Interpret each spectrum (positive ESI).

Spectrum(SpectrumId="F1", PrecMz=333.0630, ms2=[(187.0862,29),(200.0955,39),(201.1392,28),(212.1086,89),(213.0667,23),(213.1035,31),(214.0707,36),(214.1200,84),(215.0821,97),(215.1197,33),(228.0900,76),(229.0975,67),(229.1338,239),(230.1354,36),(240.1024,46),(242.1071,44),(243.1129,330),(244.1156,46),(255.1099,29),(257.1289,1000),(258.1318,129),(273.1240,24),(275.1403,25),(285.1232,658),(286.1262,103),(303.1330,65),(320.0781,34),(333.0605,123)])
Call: The ion is C12H14N4NaO4S+. Another ion of the same compound would help confirm this. Some main peaks are unassigned, so the spectrum may be mixed. Retention time: 235 s.

Spectrum(SpectrumId="F2", PrecMz=639.3382, ms2=[(245.1275,21),(287.1401,128,"C16H19N2O3+"),(288.1422,114,"C11H20N4O5+•"),(289.1439,25),(303.1329,33),(305.1492,125,"C16H21N2O4+"),(306.1532,106),(333.0627,1000,"C17H9N4O4+"),(334.0650,107),(344.1707,26),(345.1818,89,"C19H25N2O4+"),(470.2672,101),(471.2700,32),(514.2554,80,"C27H36N3O7+"),(515.2562,20),(639.3374,150,"precursor")])
Call: Best ion formula, uncertain: C34H47N4O8+. Confidence 0.59. Retention time: 235 s.

Spectrum(SpectrumId="F3", PrecMz=311.0811, ms2=[(92.0498,163,"C6H6N+ from *c1ccc(N)cc1"),(108.0447,410,"C6H6NO+"),(109.0479,27),(110.0599,24),(127.0501,35),(141.0536,44),(154.0615,100,"C6H8N3O2+ from *Nc1cc(OC)nc(OC)n1"),(155.0690,73),(156.0117,336,"C6H6NO2S+ from *S(=O)(=O)c1ccc(N)cc1"),(156.0769,1000,"C6H10N3O2+ from *Nc1cc(OC)nc(OC)n1"),(157.0486,23),(157.0796,76),(173.0588,86),(218.0231,84,"C6H8N3O4S+ from *S(=O)(=O)Nc1cc(OC)nc(OC)n1"),(230.0798,42),(245.1036,104,"C12H13N4O2+"),(311.0805,151,"precursor")])
Call: Likely Sulfadimethoxine, COc1cc(NS(=O)(=O)c2ccc(N)cc2)nc(OC)n1 (C12H14N4O4S, [M+H]+). Confidence 0.79. Retention time: 236 s.
Ranked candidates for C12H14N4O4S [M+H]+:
  Sulfadimethoxine, COc1cc(NS(=O)(=O)c2ccc(N)cc2)nc(OC)n1 0.79
  sulphamoprine, COc1cc(OC)nc(NS(=O)(=O)c2ccc(N)cc2)n1 0.09
  Sulfadoxine, COc1ncnc(NS(=O)(=O)c2ccc(N)cc2)c1OC 0.05
  none of these 0.07

Spectrum(SpectrumId="F4", PrecMz=635.2717, ms2=[(140.0724,67),(146.0619,28),(148.0753,77,"C9H10NO+"),(166.0878,37),(245.1285,133,"C14H17N2O2+"),(257.1295,51,"C15H17N2O2+"),(286.1304,48),(287.1401,926,"C16H19N2O3+"),(288.1431,185),(303.1351,228,"C16H19N2O4+"),(304.1404,44),(305.1490,1000,"C16H21N2O4+"),(306.1514,155),(311.0845,55),(313.1183,38),(315.1331,31),(323.1501,51),(327.1336,133,"C18H19N2O4+"),(333.0643,125,"C19H11NO5+•"),(345.1810,38),(432.1922,34),(433.1992,59,"C22H29N2O7+"),(450.2074,29),(466.1923,29),(468.2138,33),(514.2494,29),(573.2722,66,"C32H37N4O6+"),(635.2725,35,"precursor")])
Call: Likely formula C33H38N4O9 ([M+H]+, ion C33H39N4O9+). Likely class: Tetrapyrroles and derivatives. Confidence 0.75. Retention time: 237 s.

Spectrum(SpectrumId="F5", PrecMz=593.3334, ms2=[(126.0922,33),(163.0714,22),(166.0857,74,"C9H12NO2+"),(180.1010,30),(287.1387,30),(289.1513,23),(301.1555,25),(305.1494,22),(311.1453,25),(327.1382,21),(329.1524,24),(343.1664,75,"C19H23N2O4+"),(344.1729,131,"C19H24N2O4+•"),(345.1819,772,"C19H25N2O4+"),(346.1851,86),(347.1839,29),(421.2264,25),(422.2435,29),(452.2160,53),(468.1529,23),(468.2499,932,"C26H34N3O5+"),(469.2525,334),(470.2655,539,"C26H36N3O5+"),(471.2669,127),(472.2741,30),(591.2606,22),(591.3146,37),(593.3336,1000,"precursor")])
Call: [M+H]+ of C33H44N4O6; best candidate, uncertain: Urobilinogen, CCC1=C(C)C(Cc2[nH]c(Cc3[nH]c(CC4NC(=O)C(C)=C4CC)c(C)c3CCC(=O)O)c(CCC(=O)O)c2C)NC1=O. Confidence 0.58. Retention time: 243 s.
Ranked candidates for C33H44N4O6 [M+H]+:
  Urobilinogen, CCC1=C(C)C(Cc2[nH]c(Cc3[nH]c(CC4NC(=O)C(C)=C4CC)c(C)c3CCC(=O)O)c(CCC(=O)O)c2C)NC1=O 0.58
  CCC=C(C)C(Cc1[nH]c(C=C2N=C(CC3NC(=O)C(C)=C3CC)C(C)=C2CCC(=O)O)c(CCC(=O)O)c1C)NC=O 0.04
  CCC1=C(C)C(Cc2[nH]c(Cc3[nH]c(CC4NC(=O)C(CC)=C4C)c(C)c3CCC(=O)O)c(CCC(=O)O)c2C)NC1=O 0.04
  none of these 0.34

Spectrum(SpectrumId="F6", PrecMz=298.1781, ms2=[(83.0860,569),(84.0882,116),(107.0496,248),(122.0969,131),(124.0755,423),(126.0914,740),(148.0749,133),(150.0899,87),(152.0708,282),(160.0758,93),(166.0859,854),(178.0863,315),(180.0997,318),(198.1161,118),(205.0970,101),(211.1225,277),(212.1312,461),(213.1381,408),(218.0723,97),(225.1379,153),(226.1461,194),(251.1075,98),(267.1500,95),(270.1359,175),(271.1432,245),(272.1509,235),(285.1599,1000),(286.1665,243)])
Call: Fragments with one fitting formula: 152.0708 C8H10NO2+, 126.0914 C7H12NO+, 122.0969 C8H12N+, 107.0496 C7H7O+, 83.0860 C6H11+. No confident formula. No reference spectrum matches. Retention time: 246 s.

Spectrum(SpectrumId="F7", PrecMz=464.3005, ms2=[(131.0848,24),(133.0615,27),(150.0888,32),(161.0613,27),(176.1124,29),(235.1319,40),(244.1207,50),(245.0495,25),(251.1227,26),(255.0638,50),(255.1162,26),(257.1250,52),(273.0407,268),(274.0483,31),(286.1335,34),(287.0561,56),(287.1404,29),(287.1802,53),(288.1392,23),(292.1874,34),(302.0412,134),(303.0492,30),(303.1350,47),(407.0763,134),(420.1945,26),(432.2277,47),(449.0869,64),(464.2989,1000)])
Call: Best ion formula, uncertain: C26H42NO6+. Retention time: 251 s.

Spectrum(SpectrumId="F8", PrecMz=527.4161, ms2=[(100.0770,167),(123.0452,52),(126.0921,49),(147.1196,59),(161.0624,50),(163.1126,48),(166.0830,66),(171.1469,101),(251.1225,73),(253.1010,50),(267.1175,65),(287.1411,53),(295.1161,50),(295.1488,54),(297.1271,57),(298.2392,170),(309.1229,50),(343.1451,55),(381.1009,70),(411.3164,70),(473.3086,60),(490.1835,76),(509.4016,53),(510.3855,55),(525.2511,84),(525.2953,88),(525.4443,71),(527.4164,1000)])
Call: The ion is C28H55N4O5+. A better scan would help confirm this. Retention time: 256 s.

Spectrum(SpectrumId="F9", PrecMz=426.2753, ms2=[(83.0862,26),(122.0967,99,"C8H12N+"),(126.0913,54,"C7H12NO+"),(134.0967,25),(136.1117,22),(150.0920,24),(178.0860,23),(180.1024,20),(241.1716,28),(272.1527,101,"C16H20N2O2+•"),(273.1567,22),(300.1830,127,"C18H24N2O2+•"),(301.1914,1000,"C18H25N2O2+"),(302.1948,197),(303.1718,37),(426.2756,502,"precursor")])
Call: Best ion formula, uncertain: C25H36N3O3+. Confidence 0.69. Retention time: 259 s.

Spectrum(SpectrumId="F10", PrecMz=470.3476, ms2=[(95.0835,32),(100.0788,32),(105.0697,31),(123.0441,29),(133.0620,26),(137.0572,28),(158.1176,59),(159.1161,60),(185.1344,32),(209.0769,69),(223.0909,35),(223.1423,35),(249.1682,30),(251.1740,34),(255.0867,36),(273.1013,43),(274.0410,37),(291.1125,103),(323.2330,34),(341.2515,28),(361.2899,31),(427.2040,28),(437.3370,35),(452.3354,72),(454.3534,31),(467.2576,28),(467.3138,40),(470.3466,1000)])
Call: Best ion formula, uncertain: C26H48NO6+. Retention time: 261 s.

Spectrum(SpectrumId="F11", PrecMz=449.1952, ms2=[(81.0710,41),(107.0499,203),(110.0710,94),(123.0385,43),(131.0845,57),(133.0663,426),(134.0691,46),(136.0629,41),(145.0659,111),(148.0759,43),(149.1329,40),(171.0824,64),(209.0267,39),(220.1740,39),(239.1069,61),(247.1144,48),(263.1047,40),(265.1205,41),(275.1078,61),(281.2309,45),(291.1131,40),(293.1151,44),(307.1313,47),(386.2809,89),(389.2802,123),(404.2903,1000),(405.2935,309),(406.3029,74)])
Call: The ion is C27H29O6+. A better scan would help confirm this. Some main peaks are unassigned, so the spectrum may be mixed. Retention time: 262 s.

Spectrum(SpectrumId="F12", PrecMz=795.4331, ms2=[(147.0417,51),(153.0909,40,"C9H13O2+"),(157.1003,47),(179.0752,41),(181.0841,42),(206.1176,553,"C12H16NO2+"),(207.1186,95),(277.1909,419,"C16H25N2O2+"),(278.1963,67),(317.1782,43),(327.0936,45),(331.0853,45),(355.1165,40),(421.2202,37),(425.2388,90,"C20H33N4O6+"),(462.1870,37),(482.3097,101),(483.3060,79),(629.3139,93),(629.3695,837,"C37H49N4O5+"),(630.3708,666,"C41H48N3O3+"),(631.3641,168),(647.3821,1000),(648.3831,493),(649.3870,130),(758.2593,38),(793.4202,84),(795.4331,735,"precursor")])
Call: [M+H]+ of C46H58N4O8; best candidate, uncertain: O=C(CCc1ccc(O)cc1)NCCCN(CCCCN(CCCNC(=O)CCc1ccc(O)cc1)C(=O)CCc1ccc(O)cc1)C(=O)CCc1ccc(O)cc1. Confidence 0.53. Retention time: 264 s.
Ranked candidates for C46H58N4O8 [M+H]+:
  O=C(CCc1ccc(O)cc1)NCCCN(CCCCN(CCCNC(=O)CCc1ccc(O)cc1)C(=O)CCc1ccc(O)cc1)C(=O)CCc1ccc(O)cc1 0.53
  none of these 0.47

Spectrum(SpectrumId="F13", PrecMz=246.2430, ms2=[(70.0661,58),(88.0758,156),(91.0545,24),(102.0921,42),(105.0713,19),(106.0863,90),(107.0881,32),(124.0872,57),(148.0868,18),(157.0155,24),(184.2034,19),(202.2193,38),(228.2335,253,"C14H30NO+"),(229.2350,36),(244.2062,52),(246.2429,1000,"precursor")])
Call: The ion is C14H32NO2+. A better scan would help confirm this. Confidence 0.98. Retention time: 267 s.

Spectrum(SpectrumId="F14", PrecMz=259.1444, ms2=[(94.0653,127,"C6H8N+"),(122.0602,314,"C7H8NO+"),(123.0639,64),(138.0916,119,"C8H12NO+"),(164.0693,66),(173.1078,66,"C11H13N2+"),(174.1142,184),(186.0893,63),(186.1295,69),(187.0879,66),(187.1228,75,"C12H15N2+"),(188.1321,218),(189.1013,286),(199.1008,74),(201.0676,104),(201.1038,152),(202.1090,96),(203.1181,85,"C12H15N2O+"),(203.1547,199,"C13H19N2+"),(214.1225,188,"C14H16NO+"),(215.0811,116,"C12H11N2O2+"),(215.1183,70,"C13H15N2O+"),(216.1274,313),(229.0984,76,"C13H13N2O2+"),(230.1049,83),(231.1490,1000,"C14H19N2O+"),(232.1523,202),(259.1436,282,"precursor")])
Call: Best ion formula, uncertain: C15H19N2O2+. Confidence 0.77. Retention time: 271 s.

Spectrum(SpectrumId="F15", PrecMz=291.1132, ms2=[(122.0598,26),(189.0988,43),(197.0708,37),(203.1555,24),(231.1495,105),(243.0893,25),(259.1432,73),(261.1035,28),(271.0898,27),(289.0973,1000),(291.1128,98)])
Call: Candidate ion formulas, none certain: C18H15N2O2+, score 0.36. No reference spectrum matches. Retention time: 273 s.

Spectrum(SpectrumId="F16", PrecMz=313.1082, ms2=[(91.0558,33),(107.0499,31),(107.0868,39),(109.1042,43),(121.0579,27),(123.0812,29),(128.0634,29),(129.0710,32),(136.0739,29),(137.0581,38),(138.0911,28),(147.1122,27),(149.0568,38),(157.0933,27),(176.0350,69),(225.0906,34),(243.0528,29),(253.0863,1000,"C16H13O3+"),(254.0915,133),(255.1030,53,"C16H15O3+"),(265.1399,36),(267.0976,125),(287.1170,53),(305.1367,27),(311.0529,133),(311.1450,50)])
Call: Best ion formula, uncertain: C18H17O5+. A better scan would help confirm this. Confidence 0.77. Retention time: 274 s.

Spectrum(SpectrumId="F17", PrecMz=611.3430, ms2=[(108.0807,52,"C7H10N+"),(126.0911,22),(150.0915,333,"C9H12NO+"),(151.0949,23),(166.0867,27),(168.1020,1000,"C9H14NO2+"),(169.1052,114),(233.1648,70,"C14H21N2O+"),(275.1752,359,"C16H23N2O2+"),(276.1802,49),(293.1858,846,"C16H25N2O3+"),(294.1887,170),(611.3392,31,"precursor")])
Call: Best ion formula, uncertain: C33H47N4O7+. A better scan would help confirm this. Confidence 0.79. Retention time: 279 s.

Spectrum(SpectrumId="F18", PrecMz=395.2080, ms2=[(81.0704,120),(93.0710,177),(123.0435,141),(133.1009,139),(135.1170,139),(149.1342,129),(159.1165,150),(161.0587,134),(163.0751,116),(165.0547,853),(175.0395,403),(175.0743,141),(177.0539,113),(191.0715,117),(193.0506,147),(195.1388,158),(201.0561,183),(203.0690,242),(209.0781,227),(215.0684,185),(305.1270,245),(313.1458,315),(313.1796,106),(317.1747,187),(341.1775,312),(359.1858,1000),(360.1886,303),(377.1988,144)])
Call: Mass differences fit H2O to 377.1988, 3 H2O to 341.1775. Candidate ion formulas, none certain: C22H27N4O3+, score 0.62. The first would be C22H26N4O3 as [M+H]+. If C22H27N4O3+: fragments: 377.1988 C22H25N4O2+, 359.1858 C22H23N4O+, 341.1775 C22H21N4+, 313.1796 C20H25O3+, 313.1458 C20H17N4+, 195.1388 C12H19O2+, 175.0395 C10H7O3+, 165.0547 C9H9O3+, 163.0751 C10H11O2+, 159.1165 C12H15+, 135.1170 C10H15+, 133.1009 C10H13+, 93.0710 C7H9+, 81.0704 C6H9+. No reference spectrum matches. Retention time: 280 s.

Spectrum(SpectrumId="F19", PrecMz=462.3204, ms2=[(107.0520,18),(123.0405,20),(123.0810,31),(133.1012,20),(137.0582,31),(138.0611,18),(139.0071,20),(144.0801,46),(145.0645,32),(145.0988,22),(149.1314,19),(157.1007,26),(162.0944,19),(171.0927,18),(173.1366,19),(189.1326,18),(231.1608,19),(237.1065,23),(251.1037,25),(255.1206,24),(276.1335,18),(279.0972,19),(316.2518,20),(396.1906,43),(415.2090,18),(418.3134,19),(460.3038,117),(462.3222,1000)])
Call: Fragments with one fitting formula: 157.1007 C12H13+, 133.1012 C10H13+, 123.0810 C8H11O+. No confident formula. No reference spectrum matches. Retention time: 282 s.

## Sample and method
Organism: Ceratotherium simum simum
Mass spectrometer: maXis
Study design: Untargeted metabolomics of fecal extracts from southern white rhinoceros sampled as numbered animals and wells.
This injection: material: feces; method: C18 RP-UHPLC, positive mode, Bruker maXis Impact; extract: methanol
Data set: SD Zoo - TheWilds - Maxis
Tags: Rhino, fecal
